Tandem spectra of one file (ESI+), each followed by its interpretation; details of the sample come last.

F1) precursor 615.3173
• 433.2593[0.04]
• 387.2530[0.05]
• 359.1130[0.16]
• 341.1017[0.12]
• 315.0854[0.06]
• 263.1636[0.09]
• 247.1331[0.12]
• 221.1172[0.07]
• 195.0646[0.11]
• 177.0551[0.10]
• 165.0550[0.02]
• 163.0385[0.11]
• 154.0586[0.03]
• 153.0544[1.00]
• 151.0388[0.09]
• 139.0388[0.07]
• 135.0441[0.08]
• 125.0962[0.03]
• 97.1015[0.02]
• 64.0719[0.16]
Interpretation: Low-mass fragments fit 139.0388 C7H7O3+. Elutes at 276 s.

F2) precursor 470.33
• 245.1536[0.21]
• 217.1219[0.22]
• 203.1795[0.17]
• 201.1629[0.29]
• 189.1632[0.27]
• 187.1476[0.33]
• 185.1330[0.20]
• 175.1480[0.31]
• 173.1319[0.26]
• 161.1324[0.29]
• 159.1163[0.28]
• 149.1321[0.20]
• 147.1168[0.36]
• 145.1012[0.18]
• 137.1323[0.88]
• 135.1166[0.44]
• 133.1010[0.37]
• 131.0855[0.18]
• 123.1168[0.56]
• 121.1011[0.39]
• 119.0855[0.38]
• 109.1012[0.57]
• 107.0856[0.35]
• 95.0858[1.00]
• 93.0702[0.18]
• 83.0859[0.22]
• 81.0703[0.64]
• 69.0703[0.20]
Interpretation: Low-mass fragments fit 161.1324 C12H17+, 149.1321 C11H17+, 147.1168 C11H15+, 145.1012 C11H13+, 137.1323 C10H17+, 133.1010 C10H13+, 131.0855 C10H11+, 123.1168 C9H15+, 119.0855 C9H11+, 109.1012 C8H13+, 107.0856 C8H11+, 95.0858 C7H11+, 93.0702 C7H9+, 83.0859 C6H11+, 81.0703 C6H9+, 69.0703 C5H9+. Elutes at 283 s.

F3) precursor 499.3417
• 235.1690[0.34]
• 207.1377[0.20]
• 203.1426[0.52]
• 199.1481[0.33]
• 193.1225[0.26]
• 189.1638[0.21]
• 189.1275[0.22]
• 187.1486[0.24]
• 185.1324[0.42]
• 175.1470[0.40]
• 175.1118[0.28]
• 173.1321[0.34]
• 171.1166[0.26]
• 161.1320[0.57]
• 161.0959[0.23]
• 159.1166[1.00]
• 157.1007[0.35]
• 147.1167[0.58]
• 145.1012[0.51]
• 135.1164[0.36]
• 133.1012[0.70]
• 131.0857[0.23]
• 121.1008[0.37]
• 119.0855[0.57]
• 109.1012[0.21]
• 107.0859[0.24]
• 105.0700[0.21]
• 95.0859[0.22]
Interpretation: Low-mass fragments fit 173.1321 C13H17+, 171.1166 C13H15+, 161.1320 C12H17+, 159.1166 C12H15+, 157.1007 C12H13+, 147.1167 C11H15+, 145.1012 C11H13+, 133.1012 C10H13+, 131.0857 C10H11+, 119.0855 C9H11+, 109.1012 C8H13+, 107.0859 C8H11+, 105.0700 C8H9+, 95.0859 C7H11+. Elutes at 284 s.

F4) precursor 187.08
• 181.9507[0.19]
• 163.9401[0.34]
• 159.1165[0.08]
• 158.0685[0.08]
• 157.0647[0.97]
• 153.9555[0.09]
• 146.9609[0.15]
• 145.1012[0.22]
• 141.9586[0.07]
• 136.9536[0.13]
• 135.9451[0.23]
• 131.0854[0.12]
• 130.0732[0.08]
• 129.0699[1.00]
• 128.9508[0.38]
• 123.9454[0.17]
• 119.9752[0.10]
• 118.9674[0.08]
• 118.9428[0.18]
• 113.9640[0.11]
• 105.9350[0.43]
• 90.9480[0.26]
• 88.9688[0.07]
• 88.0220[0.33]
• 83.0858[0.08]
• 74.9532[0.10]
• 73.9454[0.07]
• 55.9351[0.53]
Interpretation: Low-mass fragments fit 83.0858 C6H11+. Elutes at 274 s.

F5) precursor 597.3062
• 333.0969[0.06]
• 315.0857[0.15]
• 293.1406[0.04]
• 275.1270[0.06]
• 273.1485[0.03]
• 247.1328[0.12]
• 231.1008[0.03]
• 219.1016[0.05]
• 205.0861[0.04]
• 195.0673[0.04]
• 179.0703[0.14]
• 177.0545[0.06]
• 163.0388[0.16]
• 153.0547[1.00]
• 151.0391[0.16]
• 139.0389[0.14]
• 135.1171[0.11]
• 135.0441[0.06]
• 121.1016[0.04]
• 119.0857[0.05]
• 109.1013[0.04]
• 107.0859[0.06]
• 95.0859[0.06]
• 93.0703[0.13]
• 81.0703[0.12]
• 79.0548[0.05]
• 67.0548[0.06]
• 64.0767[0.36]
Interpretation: Low-mass fragments fit 153.0547 C8H9O3+, 139.0389 C7H7O3+, 119.0857 C9H11+, 107.0859 C8H11+, 95.0859 C7H11+, 93.0703 C7H9+, 81.0703 C6H9+, 67.0548 C5H7+. Elutes at 281 s.

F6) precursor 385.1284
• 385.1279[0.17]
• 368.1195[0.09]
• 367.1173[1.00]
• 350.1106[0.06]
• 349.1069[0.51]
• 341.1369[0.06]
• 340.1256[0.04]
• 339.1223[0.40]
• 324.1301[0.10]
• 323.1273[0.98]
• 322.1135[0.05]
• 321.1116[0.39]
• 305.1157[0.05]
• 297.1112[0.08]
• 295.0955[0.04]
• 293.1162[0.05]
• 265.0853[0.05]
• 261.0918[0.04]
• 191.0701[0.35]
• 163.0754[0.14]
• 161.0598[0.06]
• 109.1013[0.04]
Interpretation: Not annotated. Elutes at 274 s.

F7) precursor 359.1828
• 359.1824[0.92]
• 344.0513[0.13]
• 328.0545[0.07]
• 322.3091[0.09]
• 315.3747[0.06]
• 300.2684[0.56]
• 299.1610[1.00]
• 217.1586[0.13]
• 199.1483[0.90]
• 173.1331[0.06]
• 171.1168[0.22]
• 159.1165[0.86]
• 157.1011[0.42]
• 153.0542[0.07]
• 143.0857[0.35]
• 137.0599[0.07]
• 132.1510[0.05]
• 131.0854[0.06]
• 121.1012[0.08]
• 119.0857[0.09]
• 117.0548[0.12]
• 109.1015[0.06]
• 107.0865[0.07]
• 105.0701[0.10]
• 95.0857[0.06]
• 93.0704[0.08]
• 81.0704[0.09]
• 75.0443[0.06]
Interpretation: Low-mass fragments fit 173.1331 C13H17+, 171.1168 C13H15+, 159.1165 C12H15+, 157.1011 C12H13+, 143.0857 C11H11+, 131.0854 C10H11+, 119.0857 C9H11+, 117.0548 C5H9O3+, 109.1015 C8H13+, 105.0701 C8H9+, 95.0857 C7H11+, 93.0704 C7H9+, 81.0704 C6H9+, 75.0443 C3H7O2+. Elutes at 281 s.

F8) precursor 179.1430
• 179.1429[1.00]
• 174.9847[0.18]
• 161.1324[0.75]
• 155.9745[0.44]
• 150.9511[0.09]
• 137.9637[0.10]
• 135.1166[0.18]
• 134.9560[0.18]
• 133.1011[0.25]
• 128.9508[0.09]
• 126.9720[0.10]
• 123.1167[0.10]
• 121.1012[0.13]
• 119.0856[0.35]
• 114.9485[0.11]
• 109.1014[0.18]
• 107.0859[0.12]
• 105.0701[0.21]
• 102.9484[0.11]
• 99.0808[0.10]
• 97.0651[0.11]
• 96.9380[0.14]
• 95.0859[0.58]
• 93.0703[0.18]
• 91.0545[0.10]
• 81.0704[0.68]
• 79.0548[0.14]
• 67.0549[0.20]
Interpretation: Low-mass fragments fit 161.1324 C12H17+, 133.1011 C10H13+, 123.1167 C9H15+, 119.0856 C9H11+, 109.1014 C8H13+, 107.0859 C8H11+, 105.0701 C8H9+, 99.0808 C6H11O+, 97.0651 C6H9O+, 95.0859 C7H11+, 93.0703 C7H9+, 91.0545 C7H7+, 81.0704 C6H9+, 79.0548 C6H7+, 67.0549 C5H7+. Elutes at 281 s.

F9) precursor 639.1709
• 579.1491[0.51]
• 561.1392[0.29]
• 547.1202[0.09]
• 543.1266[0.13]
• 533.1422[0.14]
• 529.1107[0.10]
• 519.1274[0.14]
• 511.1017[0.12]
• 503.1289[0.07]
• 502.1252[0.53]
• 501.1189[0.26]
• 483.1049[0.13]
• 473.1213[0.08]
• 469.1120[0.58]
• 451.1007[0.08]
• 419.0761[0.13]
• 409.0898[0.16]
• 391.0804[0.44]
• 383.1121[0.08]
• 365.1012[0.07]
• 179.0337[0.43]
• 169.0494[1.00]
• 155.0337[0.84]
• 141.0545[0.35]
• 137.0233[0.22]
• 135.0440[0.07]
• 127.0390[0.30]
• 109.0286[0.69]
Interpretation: Low-mass fragments fit 141.0545 C7H9O3+, 127.0390 C6H7O3+, 109.0286 C6H5O2+. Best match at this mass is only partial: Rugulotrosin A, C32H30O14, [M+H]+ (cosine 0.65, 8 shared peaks). Elutes at 266 s.

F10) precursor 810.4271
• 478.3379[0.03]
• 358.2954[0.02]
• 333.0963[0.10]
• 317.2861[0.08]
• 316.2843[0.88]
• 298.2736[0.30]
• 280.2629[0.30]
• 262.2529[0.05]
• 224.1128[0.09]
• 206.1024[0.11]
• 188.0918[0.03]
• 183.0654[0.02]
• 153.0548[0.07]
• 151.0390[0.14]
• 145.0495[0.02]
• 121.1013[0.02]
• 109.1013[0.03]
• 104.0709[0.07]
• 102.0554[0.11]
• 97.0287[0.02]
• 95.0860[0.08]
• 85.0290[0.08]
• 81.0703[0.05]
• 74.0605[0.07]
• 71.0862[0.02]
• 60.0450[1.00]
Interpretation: Low-mass fragments fit 153.0548 C8H9O3+, 104.0709 C4H10NO2+, 102.0554 C4H8NO2+, 95.0860 C7H11+, 85.0290 C4H5O2+, 74.0605 C3H8NO+, 60.0450 C2H6NO+. Elutes at 269 s.

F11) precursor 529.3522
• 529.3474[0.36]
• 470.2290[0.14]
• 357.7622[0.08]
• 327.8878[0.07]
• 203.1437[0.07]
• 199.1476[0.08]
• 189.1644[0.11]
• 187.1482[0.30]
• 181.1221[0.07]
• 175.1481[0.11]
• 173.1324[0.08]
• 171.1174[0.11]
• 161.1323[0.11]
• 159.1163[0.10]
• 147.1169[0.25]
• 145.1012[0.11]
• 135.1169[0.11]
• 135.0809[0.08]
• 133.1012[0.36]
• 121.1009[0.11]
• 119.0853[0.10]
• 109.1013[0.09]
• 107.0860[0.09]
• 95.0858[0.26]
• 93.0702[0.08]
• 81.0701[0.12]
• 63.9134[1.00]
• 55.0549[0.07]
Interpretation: Low-mass fragments fit 173.1324 C13H17+, 171.1174 C13H15+, 161.1323 C12H17+, 147.1169 C11H15+, 145.1012 C11H13+, 135.0809 C9H11O+, 133.1012 C10H13+, 119.0853 C9H11+, 109.1013 C8H13+, 107.0860 C8H11+, 95.0858 C7H11+, 93.0702 C7H9+, 81.0701 C6H9+, 55.0549 C4H7+. Elutes at 269 s.

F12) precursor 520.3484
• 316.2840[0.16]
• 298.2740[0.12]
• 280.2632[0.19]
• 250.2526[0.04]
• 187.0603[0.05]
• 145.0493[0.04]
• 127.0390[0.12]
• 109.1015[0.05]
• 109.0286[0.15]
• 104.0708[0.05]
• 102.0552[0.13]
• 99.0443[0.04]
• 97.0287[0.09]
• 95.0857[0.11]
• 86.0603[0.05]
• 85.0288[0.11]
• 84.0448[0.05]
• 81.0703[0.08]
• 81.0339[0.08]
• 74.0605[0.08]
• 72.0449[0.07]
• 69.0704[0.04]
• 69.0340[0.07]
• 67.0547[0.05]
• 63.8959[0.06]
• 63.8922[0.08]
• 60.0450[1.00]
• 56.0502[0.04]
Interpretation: Low-mass fragments fit 127.0390 C6H7O3+, 109.1015 C8H13+, 109.0286 C6H5O2+, 102.0552 C4H8NO2+, 97.0287 C5H5O2+, 95.0857 C7H11+, 86.0603 C4H8NO+, 85.0288 C4H5O2+, 84.0448 C4H6NO+, 81.0703 C6H9+, 81.0339 C5H5O+, 74.0605 C3H8NO+, 72.0449 C3H6NO+, 69.0340 C4H5O+, 60.0450 C2H6NO+. Elutes at 282 s.

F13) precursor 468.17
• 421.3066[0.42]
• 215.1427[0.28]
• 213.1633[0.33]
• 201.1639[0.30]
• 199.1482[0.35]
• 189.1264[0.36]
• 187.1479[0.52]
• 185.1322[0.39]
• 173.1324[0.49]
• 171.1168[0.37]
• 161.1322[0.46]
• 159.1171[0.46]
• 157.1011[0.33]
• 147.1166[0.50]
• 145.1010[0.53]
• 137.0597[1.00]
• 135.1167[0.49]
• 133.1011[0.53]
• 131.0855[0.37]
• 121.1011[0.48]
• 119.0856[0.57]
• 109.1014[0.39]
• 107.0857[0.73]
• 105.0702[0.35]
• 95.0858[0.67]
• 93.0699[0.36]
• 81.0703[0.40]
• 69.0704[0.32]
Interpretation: Low-mass fragments fit 173.1324 C13H17+, 171.1168 C13H15+, 161.1322 C12H17+, 159.1171 C12H15+, 157.1011 C12H13+, 147.1166 C11H15+, 145.1010 C11H13+, 133.1011 C10H13+, 131.0855 C10H11+, 119.0856 C9H11+, 109.1014 C8H13+, 107.0857 C8H11+, 105.0702 C8H9+, 95.0858 C7H11+, 93.0699 C7H9+, 81.0703 C6H9+, 69.0704 C5H9+. Elutes at 265 s.

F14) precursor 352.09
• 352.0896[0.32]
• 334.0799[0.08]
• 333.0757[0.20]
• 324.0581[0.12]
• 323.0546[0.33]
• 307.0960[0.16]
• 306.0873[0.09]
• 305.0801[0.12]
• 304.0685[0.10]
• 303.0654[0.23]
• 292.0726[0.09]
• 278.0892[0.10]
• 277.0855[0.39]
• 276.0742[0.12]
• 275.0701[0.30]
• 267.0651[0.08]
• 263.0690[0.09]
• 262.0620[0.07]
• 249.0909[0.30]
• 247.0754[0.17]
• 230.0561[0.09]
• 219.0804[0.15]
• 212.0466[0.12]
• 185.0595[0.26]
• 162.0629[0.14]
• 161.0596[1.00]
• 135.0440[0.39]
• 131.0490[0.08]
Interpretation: No annotation. Elutes at 274 s.

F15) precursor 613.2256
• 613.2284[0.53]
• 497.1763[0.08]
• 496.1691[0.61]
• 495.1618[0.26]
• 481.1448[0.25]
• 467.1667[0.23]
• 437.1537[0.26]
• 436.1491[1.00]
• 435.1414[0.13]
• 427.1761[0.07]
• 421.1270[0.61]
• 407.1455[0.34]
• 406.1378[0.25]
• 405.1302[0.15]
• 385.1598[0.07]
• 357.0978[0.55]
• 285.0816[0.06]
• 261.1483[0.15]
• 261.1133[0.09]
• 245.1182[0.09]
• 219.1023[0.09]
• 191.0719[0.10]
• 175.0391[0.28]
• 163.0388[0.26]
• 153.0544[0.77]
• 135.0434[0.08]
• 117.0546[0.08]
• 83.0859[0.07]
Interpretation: Low-mass fragments fit 117.0546 C5H9O3+, 83.0859 C6H11+. Elutes at 271 s.

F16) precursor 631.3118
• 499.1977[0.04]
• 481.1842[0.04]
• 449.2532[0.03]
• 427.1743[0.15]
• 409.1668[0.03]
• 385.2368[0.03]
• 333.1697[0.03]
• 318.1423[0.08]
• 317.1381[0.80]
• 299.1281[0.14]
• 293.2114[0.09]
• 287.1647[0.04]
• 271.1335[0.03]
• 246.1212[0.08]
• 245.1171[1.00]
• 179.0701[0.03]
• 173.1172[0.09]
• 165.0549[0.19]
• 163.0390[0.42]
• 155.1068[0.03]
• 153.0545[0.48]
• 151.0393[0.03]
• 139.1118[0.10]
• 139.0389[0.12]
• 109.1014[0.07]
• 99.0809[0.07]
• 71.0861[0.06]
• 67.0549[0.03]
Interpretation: Low-mass fragments fit 153.0545 C8H9O3+, 139.1118 C9H15O+, 139.0389 C7H7O3+, 109.1014 C8H13+, 99.0809 C6H11O+, 71.0861 C5H11+. Elutes at 279 s.

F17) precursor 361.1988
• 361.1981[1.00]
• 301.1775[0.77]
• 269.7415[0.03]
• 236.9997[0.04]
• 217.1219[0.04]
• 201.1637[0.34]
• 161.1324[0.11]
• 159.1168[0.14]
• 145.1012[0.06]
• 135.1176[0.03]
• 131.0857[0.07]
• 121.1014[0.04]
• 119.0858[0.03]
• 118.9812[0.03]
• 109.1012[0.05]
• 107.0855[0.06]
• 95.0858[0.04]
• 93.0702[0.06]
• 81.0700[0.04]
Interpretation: Low-mass fragments fit 161.1324 C12H17+, 159.1168 C12H15+, 145.1012 C11H13+, 131.0857 C10H11+, 109.1012 C8H13+, 107.0855 C8H11+, 95.0858 C7H11+, 93.0702 C7H9+, 81.0700 C6H9+. Elutes at 278 s.

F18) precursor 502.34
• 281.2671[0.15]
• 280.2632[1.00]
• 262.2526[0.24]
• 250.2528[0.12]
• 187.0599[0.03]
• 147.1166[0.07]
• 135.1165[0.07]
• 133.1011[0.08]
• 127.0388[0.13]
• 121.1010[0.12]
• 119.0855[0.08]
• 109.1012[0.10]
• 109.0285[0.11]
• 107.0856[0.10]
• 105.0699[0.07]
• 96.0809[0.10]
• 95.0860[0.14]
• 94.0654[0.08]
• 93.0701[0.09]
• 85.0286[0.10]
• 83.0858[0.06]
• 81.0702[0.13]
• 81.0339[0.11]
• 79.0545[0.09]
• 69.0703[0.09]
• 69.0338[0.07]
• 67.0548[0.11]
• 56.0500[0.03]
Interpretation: Low-mass fragments fit 147.1166 C11H15+, 133.1011 C10H13+, 127.0388 C6H7O3+, 119.0855 C9H11+, 109.1012 C8H13+, 109.0285 C6H5O2+, 107.0856 C8H11+, 105.0699 C8H9+, 96.0809 C6H10N+, 95.0860 C7H11+, 94.0654 C6H8N+, 93.0701 C7H9+, 85.0286 C4H5O2+, 83.0858 C6H11+, 81.0702 C6H9+, 81.0339 C5H5O+, 79.0545 C6H7+, 69.0703 C5H9+, 69.0338 C4H5O+, 67.0548 C5H7+. Elutes at 285 s.

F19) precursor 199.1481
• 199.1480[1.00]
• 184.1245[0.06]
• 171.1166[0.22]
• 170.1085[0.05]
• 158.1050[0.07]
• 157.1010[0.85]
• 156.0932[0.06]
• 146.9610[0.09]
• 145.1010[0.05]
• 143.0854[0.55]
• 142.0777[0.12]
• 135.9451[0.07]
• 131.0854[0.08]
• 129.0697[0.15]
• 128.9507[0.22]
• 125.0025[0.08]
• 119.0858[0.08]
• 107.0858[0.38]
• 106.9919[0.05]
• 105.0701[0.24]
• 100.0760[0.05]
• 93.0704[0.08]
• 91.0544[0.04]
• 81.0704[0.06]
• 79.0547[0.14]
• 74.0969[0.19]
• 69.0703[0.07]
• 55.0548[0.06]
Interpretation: Low-mass fragments fit 171.1166 C13H15+, 157.1010 C12H13+, 145.1010 C11H13+, 143.0854 C11H11+, 131.0854 C10H11+, 129.0697 C10H9+, 119.0858 C9H11+, 107.0858 C8H11+, 105.0701 C8H9+, 93.0704 C7H9+, 91.0544 C7H7+, 81.0704 C6H9+, 79.0547 C6H7+, 69.0703 C5H9+, 55.0548 C4H7+. Elutes at 276 s.

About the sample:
Organism: Euphorbiaceae
MS platform: Q-Exactive Plus
Preparation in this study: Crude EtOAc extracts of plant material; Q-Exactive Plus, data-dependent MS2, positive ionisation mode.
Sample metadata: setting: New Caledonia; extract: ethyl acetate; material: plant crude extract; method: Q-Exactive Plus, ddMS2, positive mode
Title: New Caledonian Euphorbiaceae part1
Keywords: euphorbiaceae, new-caledonia
Accession: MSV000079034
